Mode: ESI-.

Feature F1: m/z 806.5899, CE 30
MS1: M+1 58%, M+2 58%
High (>50%) at m/z 770.6127 [C44H84NO9-].
Mid (10-50%) at m/z 89.0225, 101.0231 [C4H5O3-], 119.0331 [C4H7O4-], 201.2369, 255.2324, 590.5450 [C38H72NO3-], 806.5922 [C44H85ClNO9- (precursor)].
Low (<10%) at m/z 80.9037, 179.0545 [C6H11O6-], 185.0441 [C8H9O5-], 524.7638.
ID: Probably HexCer 38:1;O3, C44H85NO9, as [M+Cl]-. This ion alone may not settle the call. Estimated probability 0.82. Retention time: 360 s.

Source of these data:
Species: Homo sapiens
Instrument: Thermo Q Exactive Plus Orbitrap
Study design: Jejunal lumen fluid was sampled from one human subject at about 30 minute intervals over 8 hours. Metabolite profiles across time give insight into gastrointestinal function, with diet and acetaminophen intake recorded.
Time: time point 11
Method: CSH, negative mode
Material: jejunum lumen supernatant
This injection: factor: Time point 11
Study: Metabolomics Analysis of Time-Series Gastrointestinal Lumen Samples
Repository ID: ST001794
